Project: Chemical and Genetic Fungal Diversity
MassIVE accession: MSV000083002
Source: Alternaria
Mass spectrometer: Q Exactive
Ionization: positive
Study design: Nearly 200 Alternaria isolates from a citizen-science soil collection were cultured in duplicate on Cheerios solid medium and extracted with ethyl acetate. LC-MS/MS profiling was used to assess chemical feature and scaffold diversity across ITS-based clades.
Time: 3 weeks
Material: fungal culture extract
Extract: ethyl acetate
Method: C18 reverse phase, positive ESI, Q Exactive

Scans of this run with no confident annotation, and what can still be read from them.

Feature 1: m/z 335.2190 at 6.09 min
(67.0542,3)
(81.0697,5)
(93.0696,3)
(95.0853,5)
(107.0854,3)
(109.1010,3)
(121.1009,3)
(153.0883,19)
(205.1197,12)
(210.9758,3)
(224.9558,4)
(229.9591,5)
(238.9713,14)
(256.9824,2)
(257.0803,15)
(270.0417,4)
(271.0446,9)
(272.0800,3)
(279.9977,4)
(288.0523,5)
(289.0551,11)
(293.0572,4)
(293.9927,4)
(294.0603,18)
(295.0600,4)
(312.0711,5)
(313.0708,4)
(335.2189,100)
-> Likely formula C18H32O4 ([M+Na]+, ion C18H32NaO4+).

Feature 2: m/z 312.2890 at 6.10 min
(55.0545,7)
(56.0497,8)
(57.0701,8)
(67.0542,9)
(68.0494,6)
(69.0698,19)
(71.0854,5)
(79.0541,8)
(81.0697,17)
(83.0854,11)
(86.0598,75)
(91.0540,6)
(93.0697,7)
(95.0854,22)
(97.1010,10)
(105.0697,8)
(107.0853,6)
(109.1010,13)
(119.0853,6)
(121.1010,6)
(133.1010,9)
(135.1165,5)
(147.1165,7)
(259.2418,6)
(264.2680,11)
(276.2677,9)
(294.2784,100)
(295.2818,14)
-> A weak lead: SPB 19:2;O2, C19H37NO2, [M+H]+.
Fragment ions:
- 294.2784 C19H36NO+ loss of H2O
- 276.2677 C19H34N+ loss of 2 H2O
- 264.2680 C18H34N+ loss of CH4O2
- 259.2418 C19H31+ loss of 2 H2O + NH3
- 147.1165 C11H15+
- 135.1165 C10H15+
- 133.1010 C10H13+
- 121.1010 C9H13+
- 119.0853 C9H11+
- 109.1010 C8H13+
- 107.0853 C8H11+
- 105.0697 C8H9+
- 97.1010 C7H13+
- 95.0854 C7H11+
- 93.0697 C7H9+
- 91.0540 C7H7+
- 86.0598 C4H8NO+
- 83.0854 C6H11+
- 81.0697 C6H9+
- 79.0541 C6H7+
- 71.0854 C5H11+
- 69.0698 C5H9+
- 68.0494 C4H6N+
- 67.0542 C5H7+
- 57.0701 C4H9+
- 56.0497 C3H6N+
- 55.0545 C4H7+

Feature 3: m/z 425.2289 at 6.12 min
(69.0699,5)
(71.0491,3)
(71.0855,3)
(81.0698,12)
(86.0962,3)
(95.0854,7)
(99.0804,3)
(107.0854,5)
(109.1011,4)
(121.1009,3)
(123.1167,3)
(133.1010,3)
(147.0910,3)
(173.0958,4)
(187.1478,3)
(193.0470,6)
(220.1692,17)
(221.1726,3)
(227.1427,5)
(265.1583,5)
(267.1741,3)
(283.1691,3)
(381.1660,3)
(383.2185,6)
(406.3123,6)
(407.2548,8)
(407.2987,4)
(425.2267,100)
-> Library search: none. No formula scored well. Precursor loses C2H2O to 383.2185. Fragments with one fitting formula: 147.0910 C9H11N2+, 133.1010 C10H13+, 123.1167 C9H15+, 121.1009 C9H13+, 109.1011 C8H13+, 107.0854 C8H11+, 99.0804 C6H11O+, 95.0854 C7H11+, 86.0962 C5H12N+, 81.0698 C6H9+, 71.0855 C5H11+, 71.0491 C4H7O+, 69.0699 C5H9+. Possible markers: 86.0962 (leucine or isoleucine immonium).

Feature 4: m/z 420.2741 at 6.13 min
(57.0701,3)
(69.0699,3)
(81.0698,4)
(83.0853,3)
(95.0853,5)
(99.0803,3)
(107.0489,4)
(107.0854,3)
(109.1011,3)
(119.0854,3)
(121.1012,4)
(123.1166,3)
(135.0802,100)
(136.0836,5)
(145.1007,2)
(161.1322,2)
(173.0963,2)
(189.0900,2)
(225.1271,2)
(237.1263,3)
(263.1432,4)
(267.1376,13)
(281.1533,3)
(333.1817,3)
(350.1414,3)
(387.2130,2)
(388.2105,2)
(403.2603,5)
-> Likely formula C24H34O5 ([M+NH4]+, ion C24H38NO5+).
Fragment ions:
- 135.0802 C9H11O+
- 95.0853 C7H11+
- 81.0698 C6H9+

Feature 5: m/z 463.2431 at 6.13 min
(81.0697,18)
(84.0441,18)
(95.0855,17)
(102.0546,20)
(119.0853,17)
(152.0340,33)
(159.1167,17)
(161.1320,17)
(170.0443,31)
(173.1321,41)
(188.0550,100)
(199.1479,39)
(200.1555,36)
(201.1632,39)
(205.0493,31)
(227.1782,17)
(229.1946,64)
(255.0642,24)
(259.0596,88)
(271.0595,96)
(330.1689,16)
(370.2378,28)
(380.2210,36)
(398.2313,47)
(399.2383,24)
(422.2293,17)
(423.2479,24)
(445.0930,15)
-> Tentative composition C24H35N2O7+.
Fragment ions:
- 422.2293 C23H34O7+•
- 370.2378 C23H32NO3+ loss of CH3NO4
- 330.1689 C19H24NO4+
- 259.0596 C14H11O5+
- 229.1946 C17H25+
- 227.1782 C17H23+
- 205.0493 C11H9O4+
- 201.1632 C15H21+
- 200.1555 C15H20+•
- 199.1479 C15H19+
- 188.0550 C7H10NO5+
- 173.1321 C13H17+
- 170.0443 C7H8NO4+
- 161.1320 C12H17+
- 159.1167 C12H15+
- 152.0340 C7H6NO3+
- 119.0853 C9H11+
- 102.0546 C4H8NO2+
- 95.0855 C7H11+
- 84.0441 C4H6NO+
- 81.0697 C6H9+

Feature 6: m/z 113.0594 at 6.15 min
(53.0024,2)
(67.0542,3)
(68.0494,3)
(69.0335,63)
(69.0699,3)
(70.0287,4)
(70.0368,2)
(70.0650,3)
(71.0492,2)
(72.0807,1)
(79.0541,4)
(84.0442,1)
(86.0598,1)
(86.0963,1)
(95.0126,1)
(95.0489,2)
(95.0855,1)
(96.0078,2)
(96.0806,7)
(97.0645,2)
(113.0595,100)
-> Tentatively (Hydroxyethyl)methacrylate, C=C(C)C(=O)OCCO (C6H10O3, [M+H-H2O]+).
Chance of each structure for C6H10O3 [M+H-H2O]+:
- 67% (Hydroxyethyl)methacrylate, C=C(C)C(=O)OCCO
- 33% not listed
Fragment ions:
- 113.0595 precursor
- 69.0699 C5H9+ loss of CO2
- 69.0335 C4H5O+ loss of C2H4O
- 67.0542 C5H7+ loss of CH2O2

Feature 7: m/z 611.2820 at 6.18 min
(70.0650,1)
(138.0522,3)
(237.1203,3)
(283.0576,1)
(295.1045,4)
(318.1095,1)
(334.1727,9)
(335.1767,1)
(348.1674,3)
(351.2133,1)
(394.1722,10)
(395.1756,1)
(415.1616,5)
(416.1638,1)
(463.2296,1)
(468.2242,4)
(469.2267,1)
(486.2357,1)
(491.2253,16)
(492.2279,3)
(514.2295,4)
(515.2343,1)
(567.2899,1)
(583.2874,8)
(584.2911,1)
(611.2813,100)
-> Tentative composition C33H40N4NaO6+.
Chance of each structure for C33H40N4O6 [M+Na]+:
- 13% CC(C)C1NC(=O)C2CCCN2C(=O)C(Cc2ccccc2)NC(=O)C(Cc2ccccc2)OC(=O)C2CCCN2C1=O (in silico)
- 87% not listed
Fragment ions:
- 611.2813 precursor
- 583.2874 C32H40N4NaO5+ loss of CO
- 514.2295 C28H33N3NaO5+ loss of C5H7NO
- 491.2253 C25H32N4NaO5+
- 486.2357 C27H33N3NaO4+
- 468.2242 C27H31N3NaO3+
- 463.2296 C24H32N4NaO4+
- 394.1722 C20H25N3NaO4+
- 351.2133 C18H32NaO5+
- 348.1674 C19H23N3NaO2+
- 334.1727 C15H25N3NaO4+
- 318.1095 C18H17NNaO3+
- 295.1045 C15H16N2NaO3+
- 237.1203 C10H18N2NaO3+
- 138.0522 C5H9NNaO2+

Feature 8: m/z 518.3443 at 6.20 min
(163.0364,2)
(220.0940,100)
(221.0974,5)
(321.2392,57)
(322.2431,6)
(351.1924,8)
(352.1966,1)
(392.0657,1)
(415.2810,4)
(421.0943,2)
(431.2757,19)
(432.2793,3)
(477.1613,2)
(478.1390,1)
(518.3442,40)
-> Tentative composition C28H49NNaO6+.
Fragment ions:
- 518.3442 precursor
- 431.2757 C24H40NaO5+ loss of C4H9NO
- 415.2810 C24H40NaO4+
- 321.2392 C18H34NaO3+
- 220.0940 C10H15NNaO3+

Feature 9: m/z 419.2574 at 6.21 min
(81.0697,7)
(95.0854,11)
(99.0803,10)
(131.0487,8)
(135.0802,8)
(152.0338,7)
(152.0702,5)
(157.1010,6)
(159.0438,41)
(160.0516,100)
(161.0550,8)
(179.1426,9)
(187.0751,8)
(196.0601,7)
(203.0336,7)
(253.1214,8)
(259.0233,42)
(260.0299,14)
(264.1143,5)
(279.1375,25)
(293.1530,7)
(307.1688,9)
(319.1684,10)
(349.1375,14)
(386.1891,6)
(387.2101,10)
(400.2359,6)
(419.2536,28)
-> Tentative composition C28H35O3+. A better scan would help confirm this.
Fragment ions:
- 419.2536 precursor
- 319.1684 C22H23O2+
- 307.1688 C21H23O2+
- 293.1530 C20H21O2+
- 279.1375 C19H19O2+
- 253.1214 C17H17O2+
- 187.0751 C12H11O2+
- 179.1426 C12H19O+
- 160.0516 C10H8O2+•
- 159.0438 C10H7O2+
- 157.1010 C12H13+
- 135.0802 C9H11O+
- 131.0487 C9H7O+
- 99.0803 C6H11O+
- 95.0854 C7H11+
- 81.0697 C6H9+

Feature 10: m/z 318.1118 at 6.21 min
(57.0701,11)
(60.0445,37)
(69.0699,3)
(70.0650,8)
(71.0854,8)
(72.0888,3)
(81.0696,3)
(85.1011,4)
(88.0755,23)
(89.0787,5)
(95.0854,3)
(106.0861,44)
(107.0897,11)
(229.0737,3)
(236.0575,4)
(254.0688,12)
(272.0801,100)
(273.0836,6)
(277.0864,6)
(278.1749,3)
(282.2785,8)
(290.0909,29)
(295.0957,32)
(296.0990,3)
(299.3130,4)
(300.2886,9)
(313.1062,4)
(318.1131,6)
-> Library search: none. No formula scored well. Fragments with one fitting formula: 106.0861 C4H12NO2+, 88.0755 C4H10NO+, 71.0854 C5H11+, 70.0650 C4H8N+, 60.0445 C2H6NO+, 57.0701 C4H9+.

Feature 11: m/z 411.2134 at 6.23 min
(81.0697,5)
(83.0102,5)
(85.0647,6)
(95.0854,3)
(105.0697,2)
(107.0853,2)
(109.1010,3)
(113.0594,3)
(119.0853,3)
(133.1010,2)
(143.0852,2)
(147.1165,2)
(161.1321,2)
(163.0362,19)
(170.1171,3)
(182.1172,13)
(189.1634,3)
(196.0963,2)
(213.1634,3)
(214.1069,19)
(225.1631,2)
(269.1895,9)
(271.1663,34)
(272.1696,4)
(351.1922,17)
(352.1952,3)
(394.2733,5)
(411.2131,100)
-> Likely formula C23H32O5 ([M+Na]+, ion C23H32NaO5+).
Chance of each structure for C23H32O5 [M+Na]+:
- 10% Tricycloalternarene b, CC(=O)OCC(C)=CCCC(C)C1=CCC2(C)OC3=C(CC12)C(=O)C(O)CC3
- 90% not listed
Fragment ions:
- 411.2131 precursor
- 351.1922 C21H28NaO3+ loss of C2H4O2
- 271.1663 C16H24NaO2+
- 269.1895 C19H25O+
- 225.1631 C17H21+
- 213.1634 C16H21+
- 189.1634 C14H21+
- 163.0362 C7H8NaO3+
- 161.1321 C12H17+
- 147.1165 C11H15+
- 143.0852 C11H11+
- 133.1010 C10H13+
- 119.0853 C9H11+
- 113.0594 C6H9O2+
- 109.1010 C8H13+
- 107.0853 C8H11+
- 105.0697 C8H9+
- 95.0854 C7H11+
- 85.0647 C5H9O+
- 83.0102 C2H4NaO2+
- 81.0697 C6H9+

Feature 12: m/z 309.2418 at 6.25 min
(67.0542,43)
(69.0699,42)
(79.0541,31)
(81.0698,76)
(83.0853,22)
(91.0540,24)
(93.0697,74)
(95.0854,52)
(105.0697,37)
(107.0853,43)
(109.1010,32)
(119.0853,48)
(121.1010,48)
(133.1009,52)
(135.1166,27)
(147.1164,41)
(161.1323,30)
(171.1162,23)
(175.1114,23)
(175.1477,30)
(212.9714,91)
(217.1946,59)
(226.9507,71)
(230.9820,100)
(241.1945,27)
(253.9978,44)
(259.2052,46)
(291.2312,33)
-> Composition C19H33O3+; not identified further.
Fragment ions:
- 291.2312 C19H31O2+ loss of H2O
- 259.2052 C18H27O+ loss of CH6O2
- 241.1945 C18H25+ loss of CH8O3
- 217.1946 C16H25+ loss of C3H8O3
- 175.1477 C13H19+
- 161.1323 C12H17+
- 147.1164 C11H15+
- 135.1166 C10H15+
- 133.1009 C10H13+
- 121.1010 C9H13+
- 119.0853 C9H11+
- 109.1010 C8H13+
- 107.0853 C8H11+
- 105.0697 C8H9+
- 95.0854 C7H11+
- 93.0697 C7H9+
- 91.0540 C7H7+
- 83.0853 C6H11+
- 81.0698 C6H9+
- 79.0541 C6H7+
- 69.0699 C5H9+
- 67.0542 C5H7+

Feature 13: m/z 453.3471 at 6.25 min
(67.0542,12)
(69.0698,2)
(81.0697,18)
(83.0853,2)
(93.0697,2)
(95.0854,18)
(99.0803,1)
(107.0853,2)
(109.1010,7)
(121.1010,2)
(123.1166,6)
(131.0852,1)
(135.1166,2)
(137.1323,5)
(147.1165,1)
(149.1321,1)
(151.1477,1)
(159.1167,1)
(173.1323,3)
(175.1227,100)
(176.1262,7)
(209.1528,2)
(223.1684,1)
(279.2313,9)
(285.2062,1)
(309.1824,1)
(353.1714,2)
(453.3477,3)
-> Tentative composition C29H45N2O2+.
Fragment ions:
- 453.3477 precursor
- 279.2313 C18H31O2+
- 175.1227 C11H15N2+
- 137.1323 C10H17+
- 123.1166 C9H15+
- 109.1010 C8H13+
- 95.0854 C7H11+
- 81.0697 C6H9+
- 67.0542 C5H7+

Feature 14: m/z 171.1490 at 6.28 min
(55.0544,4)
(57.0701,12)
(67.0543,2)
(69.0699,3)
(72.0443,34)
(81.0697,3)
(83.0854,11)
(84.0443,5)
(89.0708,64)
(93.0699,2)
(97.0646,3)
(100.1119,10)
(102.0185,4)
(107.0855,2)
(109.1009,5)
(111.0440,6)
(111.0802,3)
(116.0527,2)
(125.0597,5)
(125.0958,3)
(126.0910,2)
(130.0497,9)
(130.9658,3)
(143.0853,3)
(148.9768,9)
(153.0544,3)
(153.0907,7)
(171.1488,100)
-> Likely formula C9H18N2O ([M+H]+, ion C9H19N2O+). A better scan would help confirm this.
Chance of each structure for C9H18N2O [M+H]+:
- 14% 3-Cyclohexyl-1,1-dimethylurea, CN(C)C(=O)NC1CCCCC1
- 86% not listed
Fragment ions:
- 171.1488 precursor
- 125.0958 C8H13O+ loss of CH6N2
- 111.0802 C7H11O+ loss of C2H8N2
- 109.1009 C8H13+ loss of CH6N2O
- 100.1119 C6H14N+ loss of C3H5NO
- 97.0646 C6H9O+ loss of C3H10N2
- 89.0708 C3H9N2O+ loss of C6H10
- 84.0443 C4H6NO+ loss of C5H13N
- 83.0854 C6H11+ loss of C3H8N2O
- 81.0697 C6H9+ loss of C3H10N2O
- 72.0443 C3H6NO+ loss of C6H13N
- 69.0699 C5H9+
- 57.0701 C4H9+
- 55.0544 C4H7+

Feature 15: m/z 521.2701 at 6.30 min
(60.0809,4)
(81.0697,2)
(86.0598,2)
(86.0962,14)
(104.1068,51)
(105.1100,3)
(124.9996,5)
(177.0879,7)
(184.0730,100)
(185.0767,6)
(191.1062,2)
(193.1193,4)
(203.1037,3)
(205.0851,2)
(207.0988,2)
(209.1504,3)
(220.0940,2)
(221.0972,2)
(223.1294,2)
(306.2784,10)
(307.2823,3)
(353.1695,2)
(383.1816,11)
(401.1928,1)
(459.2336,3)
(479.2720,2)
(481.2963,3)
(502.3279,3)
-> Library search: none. No formula scored well. Fragments with one fitting formula: 104.1068 C5H14NO+, 86.0962 C5H12N+. Possible markers: 104.1068 (choline).

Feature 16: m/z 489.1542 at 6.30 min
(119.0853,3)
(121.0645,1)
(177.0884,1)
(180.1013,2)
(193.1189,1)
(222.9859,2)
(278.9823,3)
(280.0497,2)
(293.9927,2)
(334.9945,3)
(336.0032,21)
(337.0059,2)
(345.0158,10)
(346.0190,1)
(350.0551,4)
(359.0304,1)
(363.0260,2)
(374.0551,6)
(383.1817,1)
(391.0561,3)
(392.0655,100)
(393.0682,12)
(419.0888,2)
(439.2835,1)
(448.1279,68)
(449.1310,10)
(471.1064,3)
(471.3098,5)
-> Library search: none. No formula scored well.

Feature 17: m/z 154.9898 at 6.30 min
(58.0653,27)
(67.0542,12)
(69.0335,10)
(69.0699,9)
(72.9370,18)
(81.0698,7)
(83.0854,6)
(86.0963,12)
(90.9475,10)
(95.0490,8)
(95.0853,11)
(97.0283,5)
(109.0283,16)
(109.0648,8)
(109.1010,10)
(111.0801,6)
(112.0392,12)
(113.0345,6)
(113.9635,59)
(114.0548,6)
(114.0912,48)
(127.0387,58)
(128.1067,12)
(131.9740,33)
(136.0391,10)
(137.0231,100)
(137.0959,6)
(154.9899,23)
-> Probably not a sample metabolite as such: iron adduct ion, FeC4H7N2O+. A better scan would help confirm this.

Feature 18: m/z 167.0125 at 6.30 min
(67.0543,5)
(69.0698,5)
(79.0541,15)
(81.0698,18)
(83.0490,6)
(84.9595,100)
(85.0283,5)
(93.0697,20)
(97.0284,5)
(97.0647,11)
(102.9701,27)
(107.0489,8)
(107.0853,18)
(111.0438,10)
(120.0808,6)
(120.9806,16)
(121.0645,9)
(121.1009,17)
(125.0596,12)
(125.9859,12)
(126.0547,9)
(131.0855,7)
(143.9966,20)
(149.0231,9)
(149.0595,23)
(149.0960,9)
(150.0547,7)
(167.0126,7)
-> Likely inorganic or metal-containing ion. A better scan would help confirm this.

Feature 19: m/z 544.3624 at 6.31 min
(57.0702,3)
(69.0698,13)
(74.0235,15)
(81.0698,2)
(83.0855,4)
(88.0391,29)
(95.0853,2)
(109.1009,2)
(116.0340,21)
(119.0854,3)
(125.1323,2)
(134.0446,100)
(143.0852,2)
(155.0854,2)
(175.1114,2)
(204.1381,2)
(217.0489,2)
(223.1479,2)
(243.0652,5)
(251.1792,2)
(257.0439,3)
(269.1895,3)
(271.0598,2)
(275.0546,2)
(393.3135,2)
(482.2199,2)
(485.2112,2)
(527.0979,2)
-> Tentative composition C32H50NO6+. A better scan would help confirm this.
Fragment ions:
- 243.0652 C14H11O4+
- 134.0446 C4H8NO4+
- 116.0340 C4H6NO3+
- 88.0391 C3H6NO2+
- 74.0235 C2H4NO2+
- 69.0698 C5H9+
